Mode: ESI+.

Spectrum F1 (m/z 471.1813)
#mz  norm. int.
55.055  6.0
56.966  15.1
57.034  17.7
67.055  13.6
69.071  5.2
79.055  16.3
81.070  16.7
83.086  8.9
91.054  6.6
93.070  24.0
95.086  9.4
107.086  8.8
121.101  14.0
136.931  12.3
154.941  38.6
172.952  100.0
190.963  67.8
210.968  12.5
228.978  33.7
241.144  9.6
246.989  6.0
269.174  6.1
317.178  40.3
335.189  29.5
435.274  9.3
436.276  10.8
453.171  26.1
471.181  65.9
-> Reads as iron adduct ion (FeC17H39N2O7S+). (p = 0.50). Energy setting: 27.5.

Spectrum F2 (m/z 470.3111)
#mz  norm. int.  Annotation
55.055  18.9  C4H7+
57.034  65.1  C3H5O+
67.055  55.3  C5H7+
69.070  20.8  C5H9+
79.055  63.8  C6H7+
81.070  61.3  C6H9+
83.049  11.3  C5H7O+
83.086  36.7  C6H11+
91.055  21.2  C7H7+
93.070  94.1  C7H9+
95.086  28.9  C7H11+
97.065  11.3  C6H9O+
105.070  11.4  C8H9+
107.086  30.6  C8H11+
121.101  52.4  C9H13+
131.085  12.7  C10H11+
139.112  13.6  C9H15O+
149.133  20.1  C11H17+
154.942  15.0
167.106  8.8  C10H15O2+
172.952  40.6
190.963  24.1
195.138  8.8  C12H19O2+
241.143  50.0  C13H21O4+
269.174  33.3  C15H25O4+
317.179  16.1
335.188  9.0
435.273  100.0  C25H39O6+ (H2O + NH3 lost)
-> Best ion formula, uncertain: C25H44NO7+. Energy setting: 27.5.

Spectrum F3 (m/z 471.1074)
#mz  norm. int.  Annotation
85.029  3.0  C4H5O2+
91.055  1.1  C7H7+
93.070  1.1  C7H9+
95.086  1.1
121.029  7.5  C7H5O2+
131.049  1.0
145.028  2.5  C9H5O2+
147.044  1.2  C9H7O2+
187.076  2.7  C12H11O2+
215.070  11.6  C13H11O3+
239.070  9.4  C15H11O3+
243.065  5.2  C14H11O4+
251.069  5.8
253.085  4.3  C16H13O3+
267.065  24.1  C16H11O4+
269.045  2.6  C15H9O5+
279.064  8.8  C17H11O4+
291.065  2.8  C18H11O4+
309.076  26.9  C18H13O5+
309.168  2.4
311.057  1.2
335.055  16.2  C19H11O6+
345.076  3.8  C21H13O5+
351.087  1.1  C20H15O6+
353.065  4.3  C19H13O7+
387.086  4.0  C23H15O6+ (C4H4O2 lost)
429.096  5.0  C25H17O7+ (C2H2O lost)
471.108  100.0  C27H19O8+ precursor
-> Best ion formula, uncertain: C27H19O8+. (p = 0.72). Energy setting: 27.5.
Chance of each structure for C27H18O8 [M+H]+: methyl 4-[bis(4-hydroxy-2-oxochromen-3-yl)methyl]benzoate, COC(=O)c1ccc(C(c2c(O)c3ccccc3oc2=O)c2c(O)c3ccccc3oc2=O)cc1, p=0.14; other, p=0.86

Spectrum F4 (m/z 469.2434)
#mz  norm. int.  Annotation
57.034  24.0  C3H5O+
67.055  25.1  C5H7+
69.034  39.2  C4H5O+
71.050  36.6  C4H7O+
81.034  23.4  C5H5O+
81.070  15.4  C6H9+
85.029  100.0  C4H5O2+
93.070  17.3  C7H9+
95.086  26.7  C7H11+
97.029  27.8  C5H5O2+
99.044  35.3  C5H7O2+
103.039  53.9  C4H7O3+
105.070  18.6  C8H9+
109.029  17.5  C6H5O2+
109.065  17.4  C7H9O+
109.101  24.4  C8H13+
119.085  18.0  C9H11+
121.101  30.8  C9H13+
127.039  64.9  C6H7O3+
127.112  46.5  C8H15O+
137.060  34.7  C8H9O2+
145.049  21.0  C6H9O4+
145.101  16.1  C11H13+
163.060  14.9  C6H11O5+
215.106  30.4  C14H15O2+
253.159  14.4  C18H21O+
271.169  22.1  C18H23O2+
289.179  21.4  C18H25O3+
-> Best ion formula, uncertain: C24H37O9+. (p = 0.81). Energy setting: 27.5.

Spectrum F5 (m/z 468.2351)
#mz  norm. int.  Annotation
60.082  8.6  C3H10N+
71.074  3.1
86.097  43.6  C5H12N+
98.984  3.3
104.107  4.0  C5H14NO+
125.000  33.4  C2H6O4P+
184.073  100.0  C5H15NO4P+
468.235  7.9  C20H39NO9P+ precursor
-> A weak lead: LPC 12:2;O2, C20H38NO9P, [M+H]+. (p = 0.77). Energy setting: 27.5.

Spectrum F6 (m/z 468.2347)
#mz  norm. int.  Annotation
60.082  8.8  C3H10N+
67.055  3.7
71.074  3.7
81.070  4.0  C6H9+
86.097  45.8  C5H12N+
91.055  3.5
104.107  3.8
105.070  3.3
107.086  3.2
109.101  6.4  C8H13+
125.000  34.5  C2H6O4P+
133.101  7.7  C10H13+
151.111  4.1  C10H15O+
184.073  100.0  C5H15NO4P+
253.143  9.2  C14H21O4+
271.154  9.4  C14H23O5+
468.235  7.6  C20H39NO9P+ precursor
-> A weak lead: LPC 12:2;O2, C20H38NO9P, [M+H]+. (p = 0.74). Energy setting: 27.5.

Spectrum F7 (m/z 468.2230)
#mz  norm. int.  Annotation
61.029  3.2
69.034  5.6  C4H5O+
81.034  4.7  C5H5O+
85.029  24.0  C4H5O2+
91.055  8.7  C7H7+
97.029  8.1  C5H5O2+
99.044  6.9  C5H7O2+
103.039  11.6  C4H7O3+
103.054  3.2
109.029  3.7
121.065  29.7  C8H9O+
122.036  3.4
127.039  11.6  C6H7O3+
131.049  6.0  C9H7O+
137.060  100.0  C8H9O2+
145.049  5.6  C6H9O4+
147.080  46.7  C10H11O+
163.060  3.7
163.075  12.1  C10H11O2+
271.133  7.6  C17H19O3+
-> Best ion formula, uncertain: C23H34NO9+. (p = 0.66). Energy setting: 27.5.

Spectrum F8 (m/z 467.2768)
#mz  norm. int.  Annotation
55.055  16.8  C4H7+
57.034  29.4  C3H5O+
57.071  68.9  C4H9+
67.055  25.2  C5H7+
69.070  17.1  C5H9+
71.086  44.5  C5H11+
79.055  5.9  C6H7+
81.071  37.4  C6H9+
83.086  16.3  C6H11+
85.101  16.4  C6H13+
91.054  3.8
93.071  5.2  C7H9+
95.086  45.3  C7H11+
97.102  4.1  C7H13+
98.985  92.9  H4O4P+
107.085  4.6  C8H11+
109.101  19.0  C8H13+
113.000  28.4  CH6O4P+
135.048  4.5
155.010  59.7  C3H8O5P+
169.026  8.2  C4H10O5P+
180.163  3.7
194.075  3.9
313.273  100.0  C19H37O3+
338.276  8.8
378.972  4.1
449.266  9.0  C22H42O7P+ (H2O lost)
-> Best ion formula, uncertain: C22H44O8P+. (p = 0.68). Energy setting: 27.5.

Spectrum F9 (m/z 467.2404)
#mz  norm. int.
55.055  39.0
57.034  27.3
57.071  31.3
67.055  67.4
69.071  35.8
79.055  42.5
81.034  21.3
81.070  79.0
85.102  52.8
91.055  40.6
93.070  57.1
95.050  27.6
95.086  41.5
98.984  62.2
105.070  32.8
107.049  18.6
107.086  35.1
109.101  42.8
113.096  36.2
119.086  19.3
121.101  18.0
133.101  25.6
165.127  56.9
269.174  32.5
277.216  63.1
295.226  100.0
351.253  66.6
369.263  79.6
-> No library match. Formula candidates: C21H40O9P+, score 0.70. If right, neutral C21H39O9P, [M+H]+. Under C21H40O9P+: fragment formulas: 369.263 C21H37O5+, 295.226 C18H31O3+, 277.216 C18H29O2+, 165.127 C11H17O+, 133.101 C10H13+, 121.101 C9H13+, 119.086 C9H11+, 113.096 C7H13O+, 109.101 C8H13+, 107.086 C8H11+, 107.049 C7H7O+, 105.070 C8H9+, 98.984 H4O4P+, 95.086 C7H11+, 95.050 C6H7O+, 93.070 C7H9+, 91.055 C7H7+, 85.102 C6H13+, 81.070 C6H9+, 81.034 C5H5O+, 79.055 C6H7+, 69.071 C5H9+, 67.055 C5H7+, 57.071 C4H9+, 57.034 C3H5O+, 55.055 C4H7+. Precursor loses H3PO4 to 369.263. Energy setting: 27.5.

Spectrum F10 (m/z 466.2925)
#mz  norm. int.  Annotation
55.055  28.1  C4H7+
57.034  20.1  C3H5O+
57.071  5.3  C4H9+
67.055  58.1  C5H7+
69.071  34.2  C5H9+
79.055  14.0  C6H7+
81.070  55.6  C6H9+
83.086  14.3  C6H11+
91.054  11.5  C7H7+
93.070  15.9  C7H9+
95.086  45.4  C7H11+
97.101  7.9  C7H13+
105.070  9.8  C8H9+
107.086  6.3  C8H11+
109.101  20.0  C8H13+
113.000  62.7  CH6O4P+
119.086  9.5  C9H11+
121.101  5.1  C9H13+
123.117  6.4  C9H15+
133.101  5.7  C10H13+
169.026  28.4  C4H10O5P+
337.273  100.0  C21H37O3+
-> [M+NH4]+ of C22H41O7P; a weak lead is CCCCCC=CCC=CCCCCCCCC(=O)OCC(O)COP(=O)(O)OC or something close to it. Likely class: Glycerophospholipids. (p = 0.57). Energy setting: 27.5.
Chance of each structure for C22H41O7P [M+NH4]+: CCCCCC=CCC=CCCCCCCCC(=O)OCC(O)COP(=O)(O)OC, p=0.57; other, p=0.43

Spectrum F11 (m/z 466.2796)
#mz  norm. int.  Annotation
55.055  12.2  C4H7+
57.034  6.1  C3H5O+
57.071  6.0  C4H9+
67.055  22.1  C5H7+
69.071  30.0  C5H9+
70.066  14.9  C4H8N+
79.055  23.9  C6H7+
81.071  17.6  C6H9+
91.055  24.2  C7H7+
92.094  6.0
93.070  12.7  C7H9+
95.086  11.0  C7H11+
97.065  9.8  C6H9O+
105.070  17.2  C8H9+
107.086  11.3  C8H11+
117.070  13.8  C9H9+
129.070  14.8  C10H9+
131.085  15.4  C10H11+
143.070  10.6  C7H11O3+
145.065  11.5  C10H9O+
149.023  100.0  C8H5O3+
171.116  5.5  C13H15+
193.049  86.2  C10H9O4+
300.289  18.2
350.171  10.5
413.233  23.7  C25H33O5+ (2 H2O + NH3 lost)
431.241  30.3
431.299  16.2
-> Best ion formula, uncertain: C25H40NO7+. (p = 0.87). Energy setting: 27.5.

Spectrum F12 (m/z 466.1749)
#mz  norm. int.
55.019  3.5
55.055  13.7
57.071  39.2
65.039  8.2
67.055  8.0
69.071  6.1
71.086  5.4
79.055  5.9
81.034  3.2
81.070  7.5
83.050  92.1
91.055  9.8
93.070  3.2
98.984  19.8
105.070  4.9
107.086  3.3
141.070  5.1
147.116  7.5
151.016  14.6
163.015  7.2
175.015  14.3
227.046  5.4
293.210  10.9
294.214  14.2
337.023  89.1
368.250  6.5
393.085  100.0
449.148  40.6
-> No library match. Formula: undetermined. Precursor loses NH3 to 449.148. By mass alone: 141.070 C11H9+, 91.055 C7H7+, 83.050 C5H7O+, 81.070 C6H9+, 79.055 C6H7+, 71.086 C5H11+, 69.071 C5H9+, 65.039 C5H5+. Energy setting: 27.5.

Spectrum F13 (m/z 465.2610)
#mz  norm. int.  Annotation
55.019  8.2  C3H3O+
55.055  33.4  C4H7+
57.034  15.4  C3H5O+
57.071  12.9  C4H9+
67.055  10.9  C5H7+
69.071  36.9  C5H9+
71.086  3.4
79.055  8.5  C6H7+
81.070  13.2  C6H9+
83.086  29.6  C6H11+
92.094  3.1
93.070  8.6  C7H9+
95.086  11.4  C7H11+
97.065  5.8  C6H9O+
97.102  19.2  C7H13+
98.984  100.0  H4O4P+
107.086  3.4
121.101  3.8
155.010  61.2  C3H8O5P+
237.221  6.3  C16H29O+
311.257  67.8  C19H35O3+
447.250  17.8  C22H40O7P+ (H2O lost)
-> Probably LPG 16:1, C22H43O9P, as [M+H-H2O]+. (p = 0.70). Energy setting: 27.5.

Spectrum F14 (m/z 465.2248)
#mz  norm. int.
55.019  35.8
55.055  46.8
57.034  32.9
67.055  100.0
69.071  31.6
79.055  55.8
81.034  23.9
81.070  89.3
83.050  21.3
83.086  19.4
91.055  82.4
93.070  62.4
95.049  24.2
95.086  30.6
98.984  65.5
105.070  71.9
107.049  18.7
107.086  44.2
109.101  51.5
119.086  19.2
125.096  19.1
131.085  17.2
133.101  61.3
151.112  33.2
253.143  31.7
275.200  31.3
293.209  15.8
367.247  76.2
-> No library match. Formula candidates: C21H38O9P+, score 0.70. If right, neutral C21H37O9P, [M+H]+. Under C21H38O9P+: assigned ions: 367.247 C21H35O5+, 275.200 C18H27O2+, 253.143 C14H21O4+, 151.112 C10H15O+, 133.101 C10H13+, 131.085 C10H11+, 125.096 C8H13O+, 119.086 C9H11+, 109.101 C8H13+, 107.086 C8H11+, 107.049 C7H7O+, 105.070 C8H9+, 98.984 H4O4P+, 95.086 C7H11+, 95.049 C6H7O+, 93.070 C7H9+, 91.055 C7H7+, 83.086 C6H11+, 83.050 C5H7O+, 81.070 C6H9+, 81.034 C5H5O+, 79.055 C6H7+, 69.071 C5H9+, 67.055 C5H7+, 57.034 C3H5O+, 55.055 C4H7+, 55.019 C3H3O+. Precursor loses H3PO4 to 367.247. Energy setting: 27.5.

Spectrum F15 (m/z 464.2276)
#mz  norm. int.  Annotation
91.055  3.2
103.055  5.0  C8H7+
121.065  4.5  C8H9O+
122.036  6.4
131.049  7.0  C9H7O+
133.065  11.2  C9H9O+
137.060  100.0  C8H9O2+ (*Cc1ccc(O)c(OC)c1)
145.065  8.6  C10H9O+
151.075  10.2  C9H11O2+
157.065  3.3
163.075  12.0  C10H11O2+
171.080  3.2
175.075  3.3
189.090  3.4
203.106  7.8  C13H15O2+
295.132  8.0
327.158  11.1  C20H23O4+
-> Likely COc1cc(CC(COC(C)=O)C(COC(C)=O)Cc2ccc(O)c(OC)c2)ccc1O (C24H30O8, [M+NH4]+). Likely class: Dibenzylbutane lignans. (p = 0.73). Energy setting: 27.5.
Chance of each structure for C24H30O8 [M+NH4]+: COc1cc(CC(COC(C)=O)C(COC(C)=O)Cc2ccc(O)c(OC)c2)ccc1O, p=0.73; other, p=0.27

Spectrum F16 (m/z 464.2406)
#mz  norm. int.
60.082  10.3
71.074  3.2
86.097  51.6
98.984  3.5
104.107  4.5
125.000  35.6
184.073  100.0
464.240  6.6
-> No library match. Formula candidates: C21H39NO8P+, score 0.85; C26H35NNaO5+, score 0.12. If right, neutral C21H38NO8P, [M+H]+. Under C21H39NO8P+: fragments: 184.073 C5H15NO4P+, 125.000 C2H6O4P+, 104.107 C5H14NO+, 86.097 C5H12N+, 60.082 C3H10N+. Energy setting: 27.5.

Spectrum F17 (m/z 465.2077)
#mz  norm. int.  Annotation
53.039  4.8  C4H5+
55.055  5.1  C4H7+
60.045  6.7  C2H6NO+
69.034  14.2  C4H5O+
69.071  32.2  C5H9+
71.086  22.8  C5H11+
81.034  13.0  C5H5O+
83.050  19.5  C5H7O+
84.045  5.6  C4H6NO+
85.029  58.2  C4H5O2+
97.029  33.3  C5H5O2+
97.065  8.1  C6H9O+
99.044  17.3  C5H7O2+
103.039  15.8  C4H7O3+
105.070  6.4  C8H9+
109.029  23.3  C6H5O2+
114.092  22.2  C6H12NO+
119.086  6.7  C9H11+
127.039  29.4  C6H7O3+
142.086  100.0  C7H12NO2+
145.049  8.1  C6H9O4+
184.097  58.9  C9H14NO3+
208.096  19.6  C11H14NO3+
231.138  5.5  C15H19O2+
250.107  10.6  C13H16NO4+
286.128  9.4  C13H20NO6+
304.139  50.7  C13H22NO7+
412.159  5.7  C19H26NO9+ (2 H2O + NH3 lost)
-> Best ion formula, uncertain: C19H33N2O11+. (p = 0.58). Energy setting: 27.5.

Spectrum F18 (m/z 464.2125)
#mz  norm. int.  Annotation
57.034  11.9  C3H5O+
69.034  5.7  C4H5O+
71.050  81.7  C4H7O+
73.029  3.6
75.045  4.6  C3H7O2+
83.050  10.3  C5H7O+
85.029  100.0  C4H5O2+
87.044  3.8
97.029  6.8  C5H5O2+
111.044  3.7
121.065  11.1  C8H9O+
127.039  5.1  C6H7O3+
129.054  25.5  C6H9O3+
135.081  3.4
145.049  3.2
147.065  12.3  C6H11O4+
164.091  5.0  C6H14NO4+
187.075  5.4  C12H11O2+
205.086  3.7
-> [M+NH4]+ of C20H30O11; a weak lead is CC1OC(OCC2OC(OCCc3ccc(O)cc3)C(O)C(O)C2O)C(O)C(O)C1O or something close to it. Likely class: Organooxygen compounds. (p = 0.51). Energy setting: 27.5.
Chance of each structure for C20H30O11 [M+NH4]+: crosatoside B, CC1OC(OC2C(OCCc3ccc(O)cc3)OC(CO)C(O)C2O)C(O)C(O)C1O, p=0.08; CC1OC(OCC2OC(Oc3ccc(CCO)cc3)C(O)C(O)C2O)C(O)C(O)C1O, p=0.07; CC1OC(OCC2OC(OCCc3ccc(O)cc3)C(O)C(O)C2O)C(O)C(O)C1O, p=0.05; other, p=0.80

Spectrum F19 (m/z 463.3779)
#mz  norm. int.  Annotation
55.055  17.6  C4H7+
57.071  39.5  C4H9+
67.055  8.2  C5H7+
69.071  27.4  C5H9+
71.086  17.8  C5H11+
81.071  16.5  C6H9+
83.086  8.3  C6H11+
85.102  7.1  C6H13+
91.054  4.0  C7H7+
93.070  5.0  C7H9+
95.086  18.1  C7H11+
97.102  15.9  C7H13+
105.070  4.3  C8H9+
107.086  4.5  C8H11+
109.065  8.0  C7H9O+
123.081  8.4  C8H11O+
125.060  18.8  C7H9O2+
127.075  19.8  C7H11O2+
137.060  6.5  C8H9O2+
139.075  100.0  C8H11O2+
149.096  4.8  C10H13O+
151.075  4.3  C9H11O2+
165.092  4.5  C10H13O2+
177.090  5.1  C11H13O2+
236.802  4.0
417.373  4.5  C28H49O2+ (CH2O2 lost)
445.365  34.7
463.378  56.5  C29H51O4+ precursor
-> Ion C29H51O4+, likely [M+H]+ of C29H50O4; structure open. (p = 0.77). Energy setting: 27.5.
Chance of each structure for C29H50O4 [M+H]+: CC1=C(CCC(C)(O)CCCC(C)CCCC(C)CCCC(C)C)C(=O)C2(C)OC2(C)C1=O, p=0.08; CC1=C2CCC(C)(CCCC(C)CCCC(C)CCCC(C)C)OC23OC3(C)C(C)(O)C1=O, p=0.06; CC1=C(C)C(=O)C2(CCC(C)(O)CCCC(C)CCCC(C)CCCC(C)C)OC2(C)C1=O, p=0.05; Alpha-Tocospiro A, CC(=O)C1(O)C(C)=C(C)C(=O)C12CCC(C)(CCCC(C)CCCC(C)CCCC(C)C)O2, p=0.04; other, p=0.77

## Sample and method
Species named by the depositors: Cycas revoluta
Mass spectrometer: Q Exactive
Project: Reference metabolome of Cycas revoluta, several tissues, redundant spectra removed
